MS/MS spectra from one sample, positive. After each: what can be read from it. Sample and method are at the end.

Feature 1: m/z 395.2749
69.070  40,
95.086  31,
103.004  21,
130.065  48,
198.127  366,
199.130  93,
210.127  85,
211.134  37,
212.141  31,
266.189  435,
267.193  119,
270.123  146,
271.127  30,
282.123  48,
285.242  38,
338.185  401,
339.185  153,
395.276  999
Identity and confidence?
Ion formula C21H40NaO5+; adduct and structure open. Another ion of the same compound would help confirm this. RT = 9.9 min

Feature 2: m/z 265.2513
55.914  92,
57.070  274 C4H9+,
59.050  112 C3H7O+,
67.055  171 C5H7+,
69.070  161 C5H9+,
71.086  144 C5H11+,
79.055  132 C6H7+,
81.070  333 C6H9+,
83.050  674 C5H7O+,
83.086  660 C6H11+,
84.053  110,
89.060  327,
90.020  130,
95.086  346 C7H11+,
97.101  155 C7H13+,
98.061  116,
104.035  120,
107.086  262 C8H11+,
109.102  558 C8H13+,
113.930  150,
121.101  179 C9H13+,
135.117  234 C10H15+,
149.132  190 C11H17+,
177.091  243,
220.274  136,
238.096  999,
258.157  158,
265.253  882 C18H33O+ precursor
What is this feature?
Ion formula C18H33O+; adduct and structure open. RT = 9.7 min

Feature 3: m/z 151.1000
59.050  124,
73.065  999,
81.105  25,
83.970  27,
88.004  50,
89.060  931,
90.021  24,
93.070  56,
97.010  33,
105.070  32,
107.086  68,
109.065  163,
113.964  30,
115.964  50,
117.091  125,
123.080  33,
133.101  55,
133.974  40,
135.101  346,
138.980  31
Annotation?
Low-mass fragments fit 107.086 C8H11+, 93.070 C7H9+. No confident formula. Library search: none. RT = 9.8 min

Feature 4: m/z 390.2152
57.071  276 C4H9+,
67.055  317 C5H7+,
69.070  683 C5H9+,
71.086  357 C5H11+,
75.027  293,
81.070  911 C6H9+,
83.086  405 C6H11+,
85.101  196 C6H13+,
95.086  896 C7H11+,
97.101  512 C7H13+,
109.101  435 C8H13+,
114.091  203 C6H12NO+,
123.116  267 C9H15+,
137.132  210 C10H17+,
149.023  999,
155.143  189 C10H19O+,
161.133  181 C12H17+,
175.148  209 C13H19+,
235.241  190,
245.226  502,
253.252  343,
254.091  704 C14H12N3O2+,
263.235  442,
266.091  468 C15H12N3O2+,
281.247  279,
299.257  200,
334.153  377 C20H20N3O2+,
355.283  941
Best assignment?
Likely formula C24H27N3O2 ([M+H]+, ion C24H28N3O2+). A better scan would help confirm this. RT = 10.0 min

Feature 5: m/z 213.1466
67.996  133,
72.058  125,
81.070  199 C6H9+,
93.070  142 C7H9+,
95.086  340 C7H11+,
101.967  175,
109.101  372 C8H13+,
127.112  999 C8H15O+
What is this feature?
Likely formula C12H20O3 ([M+H]+, ion C12H21O3+). RT = 9.7 min

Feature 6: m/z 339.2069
55.055  34,
57.071  39,
67.055  42 C5H7+,
69.070  186 C5H9+,
72.918  36,
81.070  105 C6H9+,
95.086  44 C7H11+,
97.102  37,
109.101  37,
113.933  29,
115.991  29,
121.101  59 C9H13+,
121.132  26,
135.116  37,
145.065  60,
171.092  63,
210.127  57,
211.135  805,
212.139  202,
227.082  585,
228.211  30,
270.123  291,
271.127  38,
282.123  45,
283.145  999,
284.150  65
Identity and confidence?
Ion formula probably C24H28Na+. Another ion of the same compound would help confirm this. RT = 9.9 min

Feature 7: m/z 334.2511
69.071  27,
209.120  35,
210.127  127 C15H16N+,
222.128  26,
223.135  36,
236.144  34,
250.159  120 C18H20N+,
263.167  102 C19H21N+•,
264.174  48 C19H22N+,
265.182  135 C19H23N+•,
266.190  52 C19H24N+,
272.899  25,
278.189  999 C20H24N+,
279.193  150,
291.199  75,
306.158  36,
319.228  127 C23H29N+•,
334.251  943 C24H32N+ precursor
Best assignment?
Likely formula C24H31N ([M+H]+, ion C24H32N+). RT = 9.8 min

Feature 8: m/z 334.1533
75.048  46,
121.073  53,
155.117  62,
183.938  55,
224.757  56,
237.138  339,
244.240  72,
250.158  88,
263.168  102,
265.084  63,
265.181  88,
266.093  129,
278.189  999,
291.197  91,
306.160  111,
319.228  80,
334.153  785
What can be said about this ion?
Probably not a sample metabolite as such: calcium adduct ion, CaC14H27N2O3Na+. RT = 9.7 min

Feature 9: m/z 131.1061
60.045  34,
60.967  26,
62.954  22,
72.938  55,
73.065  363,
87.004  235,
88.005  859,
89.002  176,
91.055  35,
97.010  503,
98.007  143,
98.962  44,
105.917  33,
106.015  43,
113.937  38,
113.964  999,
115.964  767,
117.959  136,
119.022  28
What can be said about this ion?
Likely formula C7H14O2 ([M+H]+, ion C7H15O2+). Some main peaks are unassigned, so the spectrum may be mixed. RT = 10.1 min

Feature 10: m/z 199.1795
55.055  49 C4H7+,
67.055  37,
69.070  999 C5H9+,
72.045  41 C3H6NO+,
74.097  546 C4H12N+,
76.931  35,
81.070  50 C6H9+,
83.086  63 C6H11+,
95.086  49 C7H11+,
96.961  53,
100.076  85 C5H10NO+,
111.117  421 C8H15+,
113.934  48,
114.971  35,
117.960  67,
121.101  40,
128.951  57,
135.117  46 C10H15+,
137.095  39,
146.951  39,
148.816  41,
153.091  47,
158.153  165 C9H20NO+,
179.159  40,
199.180  220 C11H23N2O+ precursor
What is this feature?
Ion formula probably C11H23N2O+. The call may need more than this one scan. RT = 10.2 min

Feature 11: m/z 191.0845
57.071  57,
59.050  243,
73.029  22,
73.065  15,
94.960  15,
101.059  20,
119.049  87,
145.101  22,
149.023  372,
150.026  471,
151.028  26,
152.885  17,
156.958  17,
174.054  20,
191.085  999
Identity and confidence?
Low-mass fragments fit 59.050 C3H7O+, 57.071 C4H9+. No confident formula. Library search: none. RT = 9.9 min

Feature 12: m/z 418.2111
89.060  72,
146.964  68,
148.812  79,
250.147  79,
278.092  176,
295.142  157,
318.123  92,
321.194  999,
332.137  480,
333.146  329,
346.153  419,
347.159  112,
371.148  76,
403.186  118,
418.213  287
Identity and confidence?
Formula candidates: C25H28N3O3+ 0.55. Top candidate: [M+H]+ of C25H27N3O3. Under C25H28N3O3+: main product ions: 346.153 C21H20N3O2+, 332.137 C20H18N3O2+, 321.194 C21H25N2O+, 318.123 C19H16N3O2+, 295.142 C18H19N2O2+, 278.092 C16H12N3O2+. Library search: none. RT = 10.0 min

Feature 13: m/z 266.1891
67.055  74 C5H7+,
69.070  80 C5H9+,
81.070  167 C6H9+,
95.086  71 C7H11+,
97.102  48 C7H13+,
98.984  240,
107.086  62 C8H11+,
109.102  60 C8H13+,
121.101  111 C9H13+,
135.117  55 C10H15+,
136.868  46,
148.816  48,
152.055  44,
197.122  61,
210.127  725 C15H16N+,
236.831  51,
247.243  49,
266.189  999 C19H24N+ precursor
What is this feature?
Likely formula C19H23N ([M+H]+, ion C19H24N+). RT = 9.8 min

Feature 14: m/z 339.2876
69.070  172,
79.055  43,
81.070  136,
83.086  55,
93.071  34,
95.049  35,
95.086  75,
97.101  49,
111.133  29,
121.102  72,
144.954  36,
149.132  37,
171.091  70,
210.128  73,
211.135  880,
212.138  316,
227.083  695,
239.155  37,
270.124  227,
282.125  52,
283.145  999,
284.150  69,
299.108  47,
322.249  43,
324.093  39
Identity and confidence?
Ion formula C21H39O3+; adduct and structure open. A better scan would help confirm this. Some main peaks are unassigned, so the spectrum may be mixed. RT = 9.9 min

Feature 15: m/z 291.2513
57.070  270 C4H9+,
67.055  100 C5H7+,
71.086  232 C5H11+,
81.070  112 C6H9+,
83.086  135 C6H11+,
85.101  110 C6H13+,
89.060  259,
95.086  588 C7H11+,
101.908  51,
109.101  485 C8H13+,
123.117  72 C9H15+,
183.175  107,
201.185  90 C12H25O2+,
212.079  53,
230.800  61,
257.210  999 C15H29O3+
What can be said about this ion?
Likely formula C16H34O4 ([M+H]+, ion C16H35O4+). RT = 9.7 min.
Candidates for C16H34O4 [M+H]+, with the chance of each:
- 2-[2-(2-decoxyethoxy)ethoxy]ethanol, CCCCCCCCCCOCCOCCOCCO: 0.24
- Luperox 101, CC(C)(C)OOC(C)(C)CCC(C)(C)OOC(C)(C)C: 0.08
- not listed: 0.68

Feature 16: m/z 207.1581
58.942  39,
59.050  256 C3H7O+,
73.065  999 C4H9O+,
84.960  261,
113.936  47,
119.940  42,
121.103  51,
121.930  45,
125.986  66,
148.816  51
What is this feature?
Likely formula C10H22O4 ([M+H]+, ion C10H23O4+). A better scan would help confirm this. RT = 10.1 min.
Candidates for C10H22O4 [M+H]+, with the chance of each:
- COCC(C)OCC(C)OCC(C)O: 0.31
- not listed: 0.69

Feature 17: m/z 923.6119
69.070  21,
198.127  250 C14H16N+,
210.127  64 C15H16N+,
212.143  33,
258.122  41 C14H16N3O2+,
264.175  23,
266.189  343 C19H24N+,
267.193  38,
270.122  184 C15H16N3O2+,
278.189  84 C20H24N+,
279.196  49 C17H27O3+,
282.123  40,
326.185  61,
334.251  195,
338.184  981,
339.187  87,
350.184  55,
406.248  999 C25H32N3O2+,
407.251  114
Which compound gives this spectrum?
Ion formula probably C58H79N6O4+. RT = 9.8 min

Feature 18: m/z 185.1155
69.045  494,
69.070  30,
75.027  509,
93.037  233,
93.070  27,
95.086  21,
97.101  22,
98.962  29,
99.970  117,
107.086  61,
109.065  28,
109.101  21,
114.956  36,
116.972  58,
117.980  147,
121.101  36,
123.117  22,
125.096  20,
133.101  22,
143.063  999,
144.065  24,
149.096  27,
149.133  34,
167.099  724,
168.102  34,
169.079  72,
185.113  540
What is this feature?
No confident formula. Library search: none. RT = 10.0 min

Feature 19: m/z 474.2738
69.070  136 C5H9+,
74.066  66,
74.987  66,
81.118  69,
90.022  81,
127.055  60 C10H7+,
253.091  89,
253.135  108 C16H17N2O+,
278.096  78,
295.142  98 C18H19N2O2+,
306.968  79,
317.125  88,
318.122  84 C19H16N3O2+,
320.138  383 C19H18N3O2+,
321.192  153,
332.138  341 C20H18N3O2+,
333.144  107,
334.152  999,
335.157  137,
338.147  232 C19H20N3O3+,
346.154  373 C21H20N3O2+,
347.158  78,
350.107  73,
350.145  490,
351.900  87,
388.204  106,
402.216  551 C25H28N3O2+,
418.212  607 C25H28N3O3+
What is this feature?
Likely formula C29H35N3O3 ([M+H]+, ion C29H36N3O3+). RT = 10.0 min

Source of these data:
Organisms in the study include: Bacteria, Fungi
MS platform: Q Exactive Plus
Sample: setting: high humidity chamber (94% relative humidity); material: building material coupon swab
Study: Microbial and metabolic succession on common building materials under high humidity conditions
